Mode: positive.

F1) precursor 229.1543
**Strong (above 50% of base peak)** 229.154 [C11H21N2O3+ precursor]
**Medium (10-50%)** 142.086 [C7H12NO2+ (C4H9NO lost)], 70.065 [C4H8N+ pyrrolinium (proline/pyrrolidine immonium)]
**Weak (below 10%)** 60.081 [C3H10N+ protonated trimethylamine], 58.065 [C3H8N+], 114.055 [C5H8NO2+], 124.076 [C7H10NO+], 114.091 [C6H12NO+], 170.081 [C8H12NO3+ (C3H9N lost)], 96.081, 116.071
-> Likely Tmap, CC(C(=O)N1CCCC1C(=O)[O-])[N+](C)(C)C (C11H21N2O3, [M]+). Likely class: Carboxylic acids and derivatives. Estimated probability 0.71. Elutes at 1.7 min. Collision energy 40.
Ranked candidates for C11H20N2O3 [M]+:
  0.71 Tmap, CC(C(=O)N1CCCC1C(=O)[O-])[N+](C)(C)C
  0.29 not listed

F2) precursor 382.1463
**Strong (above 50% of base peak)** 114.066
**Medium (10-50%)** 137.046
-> By mass alone: 114.066 C4H8N3O+. Formula candidates: C14H20N7O6+ (77% of fragment height). Elutes at 1.7 min. Collision energy 40.

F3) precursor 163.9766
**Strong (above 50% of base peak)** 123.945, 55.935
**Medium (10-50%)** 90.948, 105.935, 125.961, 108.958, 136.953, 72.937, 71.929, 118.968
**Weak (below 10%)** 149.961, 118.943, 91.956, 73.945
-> Reads as inorganic or metal-containing ion. Estimated probability 0.80. Elutes at 1.7 min. Collision energy 40.

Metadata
Source: Homo sapiens
Mass spectrometer: Thermo Q Exactive HF-X Orbitrap
Method: reversed phase C18, positive mode
Treatment: beta-glucan
Material: monocytes (cultured cells)
Run details: chromatography: Reversed phase; ACQUITY UPLC BEH C18 (100 x 2.1mm,1.7um); sample source: Cultured cells
Study: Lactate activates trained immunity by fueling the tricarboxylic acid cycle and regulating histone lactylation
